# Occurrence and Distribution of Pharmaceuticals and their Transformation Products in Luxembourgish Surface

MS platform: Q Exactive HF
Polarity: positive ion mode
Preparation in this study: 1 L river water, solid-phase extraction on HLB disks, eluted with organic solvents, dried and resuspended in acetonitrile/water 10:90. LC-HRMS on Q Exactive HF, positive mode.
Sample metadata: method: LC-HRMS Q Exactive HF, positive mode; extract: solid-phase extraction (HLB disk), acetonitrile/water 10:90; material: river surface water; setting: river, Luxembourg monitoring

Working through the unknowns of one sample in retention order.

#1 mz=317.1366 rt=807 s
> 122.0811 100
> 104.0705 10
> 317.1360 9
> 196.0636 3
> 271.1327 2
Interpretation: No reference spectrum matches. Tentative formulas, best first: C12H22N4O4P+ (score 0.43, explains 90%). By mass alone: 122.0811 C4H12NO3+, 104.0705 C4H10NO2+.

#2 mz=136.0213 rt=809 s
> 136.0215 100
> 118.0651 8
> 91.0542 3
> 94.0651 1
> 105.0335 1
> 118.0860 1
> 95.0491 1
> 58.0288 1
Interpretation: Ion formula probably C7H6NS+. The call may need more than this one scan.

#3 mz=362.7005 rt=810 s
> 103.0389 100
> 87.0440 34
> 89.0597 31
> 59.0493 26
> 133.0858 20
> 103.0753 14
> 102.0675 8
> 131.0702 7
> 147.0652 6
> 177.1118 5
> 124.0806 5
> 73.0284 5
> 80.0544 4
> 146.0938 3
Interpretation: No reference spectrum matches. Formula: undetermined. By mass alone: 147.0652 C6H11O4+, 133.0858 C6H13O3+, 131.0702 C6H11O3+, 103.0753 C5H11O2+, 103.0389 C4H7O3+, 89.0597 C4H9O2+, 87.0440 C4H7O2+, 59.0493 C3H7O+. Commonly read as 133.0858 (polyethylene glycol unit), 89.0597 (polyethylene glycol unit), though other structures fit.

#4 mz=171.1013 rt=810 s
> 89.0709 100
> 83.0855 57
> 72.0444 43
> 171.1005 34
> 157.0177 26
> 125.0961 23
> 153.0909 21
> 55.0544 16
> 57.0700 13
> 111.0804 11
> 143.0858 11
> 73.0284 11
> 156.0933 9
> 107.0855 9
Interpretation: Likely formula C9H14O3 ([M+H]+, ion C9H15O3+).

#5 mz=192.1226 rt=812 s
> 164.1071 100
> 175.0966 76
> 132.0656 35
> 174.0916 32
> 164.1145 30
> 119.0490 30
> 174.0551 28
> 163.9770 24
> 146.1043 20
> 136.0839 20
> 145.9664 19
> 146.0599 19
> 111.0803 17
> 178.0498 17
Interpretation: Ion formula probably C8H18NO4+.

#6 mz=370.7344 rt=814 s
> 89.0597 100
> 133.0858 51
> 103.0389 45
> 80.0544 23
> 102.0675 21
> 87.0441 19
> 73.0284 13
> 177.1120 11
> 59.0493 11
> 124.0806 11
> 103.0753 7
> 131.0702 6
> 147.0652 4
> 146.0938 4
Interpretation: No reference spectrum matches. Formula: undetermined. By mass alone: 133.0858 C6H13O3+, 131.0702 C6H11O3+, 103.0753 C5H11O2+, 103.0389 C4H7O3+, 89.0597 C4H9O2+, 87.0441 C4H7O2+, 73.0284 C3H5O2+, 59.0493 C3H7O+. Commonly read as 133.0858 (polyethylene glycol unit), 89.0597 (polyethylene glycol unit), though other structures fit.

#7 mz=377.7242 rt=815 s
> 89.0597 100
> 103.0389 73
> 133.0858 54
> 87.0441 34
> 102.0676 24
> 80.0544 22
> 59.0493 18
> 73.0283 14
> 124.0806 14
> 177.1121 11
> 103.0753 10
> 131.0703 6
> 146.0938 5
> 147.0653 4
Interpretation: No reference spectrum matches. Formula: undetermined. By mass alone: 133.0858 C6H13O3+, 131.0703 C6H11O3+, 103.0753 C5H11O2+, 103.0389 C4H7O3+, 89.0597 C4H9O2+, 87.0441 C4H7O2+, 73.0283 C3H5O2+, 59.0493 C3H7O+. Commonly read as 133.0858 (polyethylene glycol unit), 89.0597 (polyethylene glycol unit), though other structures fit.

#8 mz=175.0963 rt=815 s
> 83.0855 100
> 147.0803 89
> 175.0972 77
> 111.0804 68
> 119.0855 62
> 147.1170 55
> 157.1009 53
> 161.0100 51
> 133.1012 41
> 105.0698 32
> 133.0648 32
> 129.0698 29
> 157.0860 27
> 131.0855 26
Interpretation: Fragments: 157.0860 C8H13O3+, 111.0804 C7H11O+, 83.0855 C6H11+. Likely formula C8H14O4 ([M+H]+, ion C8H15O4+).

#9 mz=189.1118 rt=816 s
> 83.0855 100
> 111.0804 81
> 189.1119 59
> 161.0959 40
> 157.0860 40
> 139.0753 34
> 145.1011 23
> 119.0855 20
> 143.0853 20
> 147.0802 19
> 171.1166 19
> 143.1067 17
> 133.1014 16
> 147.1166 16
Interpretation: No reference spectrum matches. Formula: undetermined. Mass differences fit CH4O to 157.0860, CH2O2 to 143.1067. By mass alone: 157.0860 C8H13O3+, 143.1067 C8H15O2+, 111.0804 C7H11O+, 83.0855 C6H11+.

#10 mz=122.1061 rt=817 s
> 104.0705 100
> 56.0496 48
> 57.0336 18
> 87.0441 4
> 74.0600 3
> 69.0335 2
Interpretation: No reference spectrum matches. Formula: undetermined.

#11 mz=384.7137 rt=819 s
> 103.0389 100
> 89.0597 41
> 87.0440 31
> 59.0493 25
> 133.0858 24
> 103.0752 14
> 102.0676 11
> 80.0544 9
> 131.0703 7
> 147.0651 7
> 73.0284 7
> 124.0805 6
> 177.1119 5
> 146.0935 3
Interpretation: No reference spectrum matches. Formula: undetermined. By mass alone: 133.0858 C6H13O3+, 131.0703 C6H11O3+, 103.0752 C5H11O2+, 103.0389 C4H7O3+, 89.0597 C4H9O2+, 87.0440 C4H7O2+, 73.0284 C3H5O2+, 59.0493 C3H7O+. Commonly read as 133.0858 (polyethylene glycol unit), 89.0597 (polyethylene glycol unit), though other structures fit.

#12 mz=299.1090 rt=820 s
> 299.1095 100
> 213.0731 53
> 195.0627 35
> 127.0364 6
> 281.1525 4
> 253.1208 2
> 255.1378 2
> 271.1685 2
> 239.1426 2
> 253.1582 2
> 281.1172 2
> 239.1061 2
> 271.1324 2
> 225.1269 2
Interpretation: Ion formula probably C12H20NaO7+. A better scan would help confirm this. Confidence 0.71.

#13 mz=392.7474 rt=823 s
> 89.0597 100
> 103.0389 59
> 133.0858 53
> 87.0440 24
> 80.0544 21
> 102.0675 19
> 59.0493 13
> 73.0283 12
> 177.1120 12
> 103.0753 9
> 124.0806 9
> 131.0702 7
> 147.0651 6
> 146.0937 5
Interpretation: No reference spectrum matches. Formula: undetermined. By mass alone: 133.0858 C6H13O3+, 131.0702 C6H11O3+, 103.0753 C5H11O2+, 103.0389 C4H7O3+, 89.0597 C4H9O2+, 87.0440 C4H7O2+, 73.0283 C3H5O2+, 59.0493 C3H7O+. Commonly read as 133.0858 (polyethylene glycol unit), 89.0597 (polyethylene glycol unit), though other structures fit.

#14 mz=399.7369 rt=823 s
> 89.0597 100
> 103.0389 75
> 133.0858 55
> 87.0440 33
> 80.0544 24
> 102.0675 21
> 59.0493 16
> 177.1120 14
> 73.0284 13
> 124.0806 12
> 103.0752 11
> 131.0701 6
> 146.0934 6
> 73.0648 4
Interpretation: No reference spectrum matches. Formula: undetermined. By mass alone: 133.0858 C6H13O3+, 131.0701 C6H11O3+, 103.0752 C5H11O2+, 103.0389 C4H7O3+, 89.0597 C4H9O2+, 87.0440 C4H7O2+, 73.0284 C3H5O2+, 59.0493 C3H7O+. Commonly read as 133.0858 (polyethylene glycol unit), 89.0597 (polyethylene glycol unit), though other structures fit.

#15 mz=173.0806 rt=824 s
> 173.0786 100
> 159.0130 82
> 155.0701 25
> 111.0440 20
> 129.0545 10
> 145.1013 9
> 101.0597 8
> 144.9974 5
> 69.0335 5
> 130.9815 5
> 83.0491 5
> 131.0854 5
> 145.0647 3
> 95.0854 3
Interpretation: Ion formula probably C8H13O4+. Possibly formed in the source.
